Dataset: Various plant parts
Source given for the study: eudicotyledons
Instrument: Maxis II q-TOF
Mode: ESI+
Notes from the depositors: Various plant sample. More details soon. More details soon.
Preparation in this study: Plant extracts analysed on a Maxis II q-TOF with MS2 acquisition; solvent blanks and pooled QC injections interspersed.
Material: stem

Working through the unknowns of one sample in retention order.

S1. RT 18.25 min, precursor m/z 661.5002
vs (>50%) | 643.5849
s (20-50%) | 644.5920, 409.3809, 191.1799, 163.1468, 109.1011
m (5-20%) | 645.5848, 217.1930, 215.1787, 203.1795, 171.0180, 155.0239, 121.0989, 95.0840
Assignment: Tentative composition C42H65N2O4+. This ion alone may not settle the call.
Peaks:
m/z 95.0840 C7H11+
m/z 109.1011 C8H13+
m/z 163.1468 C12H19+
m/z 191.1799 C14H23+
m/z 203.1795 C15H23+
m/z 215.1787 C16H23+

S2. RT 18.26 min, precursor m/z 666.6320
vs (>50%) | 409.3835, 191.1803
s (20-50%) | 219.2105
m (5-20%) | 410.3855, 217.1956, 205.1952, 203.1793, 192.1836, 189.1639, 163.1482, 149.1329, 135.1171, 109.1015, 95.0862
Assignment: Low-mass fragments fit 135.1171 C10H15+, 109.1015 C8H13+, 95.0862 C7H11+. No formula scored well. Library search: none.

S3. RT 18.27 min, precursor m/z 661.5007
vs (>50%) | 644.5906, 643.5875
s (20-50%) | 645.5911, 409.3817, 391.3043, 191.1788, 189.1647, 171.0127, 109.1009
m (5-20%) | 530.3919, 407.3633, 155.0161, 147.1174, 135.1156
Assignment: Tentative composition C42H65N2O4+. This ion alone may not settle the call. Much of the strong signal is not assigned to this ion.

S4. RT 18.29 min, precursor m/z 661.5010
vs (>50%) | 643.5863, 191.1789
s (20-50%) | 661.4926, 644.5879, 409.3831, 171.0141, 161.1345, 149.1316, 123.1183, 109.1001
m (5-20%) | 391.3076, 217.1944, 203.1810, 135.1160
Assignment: Tentative composition C42H65N2O4+. This ion alone may not settle the call.
Peaks:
m/z 109.1001 C8H13+
m/z 123.1183 C9H15+
m/z 135.1160 C10H15+
m/z 191.1789 C14H23+
m/z 203.1810 C15H23+
m/z 217.1944 C16H25+
m/z 391.3076 C27H39N2+
m/z 409.3831 C30H49+
m/z 661.4926 C42H65N2O4+ (precursor)

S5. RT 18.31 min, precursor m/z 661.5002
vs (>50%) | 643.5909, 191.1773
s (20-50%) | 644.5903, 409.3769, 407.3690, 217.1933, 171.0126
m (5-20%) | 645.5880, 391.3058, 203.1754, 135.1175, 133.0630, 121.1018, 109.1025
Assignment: Low-mass fragments fit 135.1175 C10H15+, 109.1025 C8H13+. No formula scored well. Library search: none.

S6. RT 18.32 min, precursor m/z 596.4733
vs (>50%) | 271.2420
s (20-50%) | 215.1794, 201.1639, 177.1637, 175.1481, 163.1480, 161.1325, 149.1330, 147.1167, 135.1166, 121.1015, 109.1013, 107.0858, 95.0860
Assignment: Low-mass fragments fit 95.0860 C7H11+. Formula candidates: C31H66NO9+, score 0.11. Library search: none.

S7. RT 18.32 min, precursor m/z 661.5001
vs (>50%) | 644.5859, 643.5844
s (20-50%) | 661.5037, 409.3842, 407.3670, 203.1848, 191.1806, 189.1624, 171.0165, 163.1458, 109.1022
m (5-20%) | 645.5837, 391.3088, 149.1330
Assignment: Low-mass fragments fit 109.1022 C8H13+. No formula scored well. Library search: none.

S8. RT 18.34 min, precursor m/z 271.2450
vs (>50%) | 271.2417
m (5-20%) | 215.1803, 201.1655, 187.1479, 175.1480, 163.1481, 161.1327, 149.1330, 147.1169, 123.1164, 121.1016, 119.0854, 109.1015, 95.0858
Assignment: Tentative composition C20H31+.
Peaks:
m/z 95.0858 C7H11+ loss of C13H20
m/z 109.1015 C8H13+ loss of C12H18
m/z 119.0854 C9H11+ loss of C11H20
m/z 123.1164 C9H15+ loss of C11H16
m/z 147.1169 C11H15+ loss of C9H16
m/z 161.1327 C12H17+ loss of C8H14
m/z 163.1481 C12H19+ loss of C8H12
m/z 175.1480 C13H19+ loss of C7H12
m/z 187.1479 C14H19+ loss of C6H12
m/z 201.1655 C15H21+ loss of C5H10
m/z 215.1803 C16H23+ loss of C4H8
m/z 271.2417 C20H31+ (precursor)

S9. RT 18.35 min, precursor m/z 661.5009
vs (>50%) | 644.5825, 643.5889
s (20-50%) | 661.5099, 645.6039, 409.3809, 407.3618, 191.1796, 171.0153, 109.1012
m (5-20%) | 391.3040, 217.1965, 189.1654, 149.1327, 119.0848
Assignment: No formula scored well. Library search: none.

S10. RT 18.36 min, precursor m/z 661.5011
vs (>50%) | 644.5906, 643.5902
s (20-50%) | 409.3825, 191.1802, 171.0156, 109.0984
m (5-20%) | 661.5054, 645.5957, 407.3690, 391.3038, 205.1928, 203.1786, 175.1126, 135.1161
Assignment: No formula scored well. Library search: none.

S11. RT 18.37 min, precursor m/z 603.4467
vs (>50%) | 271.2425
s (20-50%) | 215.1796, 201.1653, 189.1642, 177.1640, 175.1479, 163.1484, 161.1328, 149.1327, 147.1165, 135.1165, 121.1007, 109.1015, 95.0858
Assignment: Tentative composition C40H59O4+. This ion alone may not settle the call.
Peaks:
m/z 95.0858 C7H11+
m/z 109.1015 C8H13+
m/z 135.1165 C10H15+
m/z 147.1165 C11H15+
m/z 161.1328 C12H17+
m/z 163.1484 C12H19+
m/z 175.1479 C13H19+
m/z 177.1640 C13H21+
m/z 189.1642 C14H21+
m/z 201.1653 C15H21+
m/z 215.1796 C16H23+
m/z 271.2425 C20H31+

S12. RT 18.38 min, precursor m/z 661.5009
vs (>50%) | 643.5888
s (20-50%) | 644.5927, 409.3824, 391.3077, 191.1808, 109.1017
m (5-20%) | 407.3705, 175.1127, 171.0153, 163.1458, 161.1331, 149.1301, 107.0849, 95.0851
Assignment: Low-mass fragments fit 109.1017 C8H13+. No formula scored well. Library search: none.

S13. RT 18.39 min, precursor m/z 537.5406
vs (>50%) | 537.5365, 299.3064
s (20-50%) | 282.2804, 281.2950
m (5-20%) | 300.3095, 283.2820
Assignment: Tentatively N-[2-(hexadecanoylamino)ethyl]hexadecanamide, CCCCCCCCCCCCCCCC(=O)NCCNC(=O)CCCCCCCCCCCCCCC or a related isomer (C34H68N2O2, [M+H]+).
Chance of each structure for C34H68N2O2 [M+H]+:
N-[2-(hexadecanoylamino)ethyl]hexadecanamide, CCCCCCCCCCCCCCCC(=O)NCCNC(=O)CCCCCCCCCCCCCCC 66%
none of these 34%
Peaks:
m/z 281.2950 C18H37N2+
m/z 282.2804 C18H36NO+
m/z 299.3064 C18H39N2O+
m/z 537.5365 C34H69N2O2+ (precursor)

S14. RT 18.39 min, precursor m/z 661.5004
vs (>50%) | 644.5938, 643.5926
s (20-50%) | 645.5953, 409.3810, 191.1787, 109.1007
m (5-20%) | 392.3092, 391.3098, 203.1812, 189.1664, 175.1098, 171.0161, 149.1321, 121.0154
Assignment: No formula scored well. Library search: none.

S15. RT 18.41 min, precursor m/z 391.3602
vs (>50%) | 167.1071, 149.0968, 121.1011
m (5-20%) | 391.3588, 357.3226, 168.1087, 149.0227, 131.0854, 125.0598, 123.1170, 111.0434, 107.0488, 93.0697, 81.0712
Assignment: Low-mass fragments fit 81.0712 C6H9+. Formula candidates: C26H47O2+, score 0.24. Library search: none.

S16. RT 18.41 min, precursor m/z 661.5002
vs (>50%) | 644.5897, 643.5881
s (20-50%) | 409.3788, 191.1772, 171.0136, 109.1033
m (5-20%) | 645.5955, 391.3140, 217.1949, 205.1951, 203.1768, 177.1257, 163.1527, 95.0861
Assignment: Tentative composition C42H65N2O4+. This ion alone may not settle the call. Much of the strong signal is not assigned to this ion.

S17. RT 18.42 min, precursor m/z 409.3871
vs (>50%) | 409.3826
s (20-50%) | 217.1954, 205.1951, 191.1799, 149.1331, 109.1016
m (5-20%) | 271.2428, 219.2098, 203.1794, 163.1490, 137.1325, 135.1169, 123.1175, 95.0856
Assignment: Composition C30H49+; not identified further. A better scan would help confirm this.
Peaks:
m/z 95.0856 C7H11+
m/z 109.1016 C8H13+
m/z 123.1175 C9H15+
m/z 135.1169 C10H15+
m/z 137.1325 C10H17+
m/z 163.1490 C12H19+
m/z 191.1799 C14H23+
m/z 203.1794 C15H23+
m/z 205.1951 C15H25+
m/z 217.1954 C16H25+ loss of C14H24
m/z 219.2098 C16H27+ loss of C14H22
m/z 271.2428 C20H31+ loss of C10H18
m/z 409.3826 C30H49+ (precursor)

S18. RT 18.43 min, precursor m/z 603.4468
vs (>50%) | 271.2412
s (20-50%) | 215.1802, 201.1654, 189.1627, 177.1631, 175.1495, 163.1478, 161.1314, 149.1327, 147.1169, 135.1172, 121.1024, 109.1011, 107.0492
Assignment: Tentative composition C40H59O4+. This ion alone may not settle the call.
Peaks:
m/z 107.0492 C7H7O+
m/z 109.1011 C8H13+
m/z 135.1172 C10H15+
m/z 147.1169 C11H15+
m/z 161.1314 C12H17+
m/z 163.1478 C12H19+
m/z 175.1495 C13H19+
m/z 177.1631 C13H21+
m/z 189.1627 C14H21+
m/z 201.1654 C15H21+
m/z 215.1802 C16H23+
m/z 271.2412 C20H31+

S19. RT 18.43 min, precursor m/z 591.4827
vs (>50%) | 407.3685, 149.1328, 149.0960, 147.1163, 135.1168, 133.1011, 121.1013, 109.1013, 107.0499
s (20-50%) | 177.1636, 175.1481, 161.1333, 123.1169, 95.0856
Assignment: Formula candidates: C33H67O8+, score 0.60; C40H63O3+, score 0.12. Top candidate: [M+H]+ of C33H66O8. Assuming C33H67O8+: fragments: 177.1636 C13H21+, 175.1481 C13H19+, 161.1333 C12H17+, 149.0960 C10H13O+, 147.1163 C11H15+, 135.1168 C10H15+, 133.1011 C10H13+, 123.1169 C9H15+, 109.1013 C8H13+, 107.0499 C7H7O+, 95.0856 C7H11+. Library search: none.

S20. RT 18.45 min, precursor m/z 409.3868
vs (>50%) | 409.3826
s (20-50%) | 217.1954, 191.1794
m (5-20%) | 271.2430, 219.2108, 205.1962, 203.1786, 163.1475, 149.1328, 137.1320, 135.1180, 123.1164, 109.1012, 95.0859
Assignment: Composition C30H49+; not identified further. A better scan would help confirm this.
Peaks:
m/z 95.0859 C7H11+
m/z 109.1012 C8H13+
m/z 123.1164 C9H15+
m/z 135.1180 C10H15+
m/z 137.1320 C10H17+
m/z 163.1475 C12H19+
m/z 191.1794 C14H23+
m/z 203.1786 C15H23+
m/z 205.1962 C15H25+
m/z 217.1954 C16H25+ loss of C14H24
m/z 219.2108 C16H27+ loss of C14H22
m/z 271.2430 C20H31+ loss of C10H18
m/z 409.3826 C30H49+ (precursor)

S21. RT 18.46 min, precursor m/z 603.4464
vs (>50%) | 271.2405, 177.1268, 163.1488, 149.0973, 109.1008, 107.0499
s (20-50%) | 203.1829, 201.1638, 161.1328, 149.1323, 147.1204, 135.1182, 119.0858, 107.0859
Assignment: Tentative composition C40H59O4+. This ion alone may not settle the call.
Peaks:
m/z 107.0499 C7H7O+
m/z 107.0859 C8H11+
m/z 109.1008 C8H13+
m/z 119.0858 C9H11+
m/z 135.1182 C10H15+
m/z 149.0973 C10H13O+
m/z 161.1328 C12H17+
m/z 163.1488 C12H19+
m/z 177.1268 C12H17O+
m/z 201.1638 C15H21+
m/z 271.2405 C20H31+

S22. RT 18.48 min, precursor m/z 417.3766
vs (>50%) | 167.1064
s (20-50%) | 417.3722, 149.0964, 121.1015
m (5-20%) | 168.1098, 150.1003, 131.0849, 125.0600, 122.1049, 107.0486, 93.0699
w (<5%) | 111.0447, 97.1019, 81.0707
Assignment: Tentative composition C28H49O2+.
Peaks:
m/z 81.0707 C6H9+
m/z 93.0699 C7H9+
m/z 97.1019 C7H13+
m/z 107.0486 C7H7O+
m/z 111.0447 C6H7O2+
m/z 125.0600 C7H9O2+
m/z 131.0849 C10H11+
m/z 149.0964 C10H13O+
m/z 167.1064 C10H15O2+
m/z 417.3722 C28H49O2+ (precursor)

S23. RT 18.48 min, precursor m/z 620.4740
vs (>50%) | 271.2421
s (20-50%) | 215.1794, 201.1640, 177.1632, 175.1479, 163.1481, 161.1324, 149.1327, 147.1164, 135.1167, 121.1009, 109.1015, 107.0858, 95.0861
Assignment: Ion C40H62NO4+, likely [M+NH4]+ of C40H58O4; structure open.
Peaks:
m/z 95.0861 C7H11+
m/z 107.0858 C8H11+
m/z 109.1015 C8H13+
m/z 135.1167 C10H15+
m/z 147.1164 C11H15+
m/z 161.1324 C12H17+
m/z 163.1481 C12H19+
m/z 175.1479 C13H19+
m/z 177.1632 C13H21+
m/z 201.1640 C15H21+
m/z 215.1794 C16H23+
m/z 271.2421 C20H31+

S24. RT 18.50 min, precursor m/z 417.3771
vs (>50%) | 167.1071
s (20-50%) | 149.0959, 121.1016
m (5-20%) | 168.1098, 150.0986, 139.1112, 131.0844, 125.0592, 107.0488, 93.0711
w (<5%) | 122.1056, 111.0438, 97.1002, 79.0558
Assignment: Tentative composition C28H49O2+.
Peaks:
m/z 79.0558 C6H7+
m/z 93.0711 C7H9+
m/z 97.1002 C7H13+
m/z 107.0488 C7H7O+
m/z 111.0438 C6H7O2+
m/z 125.0592 C7H9O2+
m/z 131.0844 C10H11+
m/z 139.1112 C9H15O+
m/z 149.0959 C10H13O+
m/z 167.1071 C10H15O2+

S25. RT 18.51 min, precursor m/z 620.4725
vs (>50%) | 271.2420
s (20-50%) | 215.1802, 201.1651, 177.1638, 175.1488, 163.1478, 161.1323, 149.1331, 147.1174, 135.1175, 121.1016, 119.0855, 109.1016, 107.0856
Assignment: Ion C40H62NO4+, likely [M+NH4]+ of C40H58O4; structure open.
Peaks:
m/z 107.0856 C8H11+
m/z 109.1016 C8H13+
m/z 119.0855 C9H11+
m/z 135.1175 C10H15+
m/z 147.1174 C11H15+
m/z 161.1323 C12H17+
m/z 163.1478 C12H19+
m/z 175.1488 C13H19+
m/z 177.1638 C13H21+
m/z 201.1651 C15H21+
m/z 215.1802 C16H23+
m/z 271.2420 C20H31+

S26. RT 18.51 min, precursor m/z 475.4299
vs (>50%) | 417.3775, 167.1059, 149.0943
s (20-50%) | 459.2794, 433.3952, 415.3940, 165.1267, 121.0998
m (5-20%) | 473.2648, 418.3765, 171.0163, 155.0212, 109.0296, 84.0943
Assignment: No formula scored well. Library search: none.

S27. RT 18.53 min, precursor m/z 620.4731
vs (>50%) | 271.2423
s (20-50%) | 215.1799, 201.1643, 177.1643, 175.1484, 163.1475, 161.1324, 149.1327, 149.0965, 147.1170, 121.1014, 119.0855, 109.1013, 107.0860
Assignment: Ion C40H62NO4+, likely [M+NH4]+ of C40H58O4; structure open.
Peaks:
m/z 107.0860 C8H11+
m/z 109.1013 C8H13+
m/z 119.0855 C9H11+
m/z 147.1170 C11H15+
m/z 149.0965 C10H13O+
m/z 161.1324 C12H17+
m/z 163.1475 C12H19+
m/z 175.1484 C13H19+
m/z 177.1643 C13H21+
m/z 201.1643 C15H21+
m/z 215.1799 C16H23+
m/z 271.2423 C20H31+

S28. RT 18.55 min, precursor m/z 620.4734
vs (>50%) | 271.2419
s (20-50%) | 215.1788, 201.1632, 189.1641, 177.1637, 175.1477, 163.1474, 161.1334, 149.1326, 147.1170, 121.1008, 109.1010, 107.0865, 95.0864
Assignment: Ion C40H62NO4+, likely [M+NH4]+ of C40H58O4; structure open.
Peaks:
m/z 95.0864 C7H11+
m/z 107.0865 C8H11+
m/z 109.1010 C8H13+
m/z 147.1170 C11H15+
m/z 161.1334 C12H17+
m/z 163.1474 C12H19+
m/z 175.1477 C13H19+
m/z 177.1637 C13H21+
m/z 189.1641 C14H21+
m/z 201.1632 C15H21+
m/z 215.1788 C16H23+
m/z 271.2419 C20H31+

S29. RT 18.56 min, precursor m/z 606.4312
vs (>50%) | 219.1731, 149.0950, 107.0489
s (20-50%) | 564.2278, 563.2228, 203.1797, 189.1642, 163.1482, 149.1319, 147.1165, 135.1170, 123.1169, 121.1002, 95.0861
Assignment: Low-mass fragments fit 135.1170 C10H15+, 95.0861 C7H11+. No formula scored well. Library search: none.
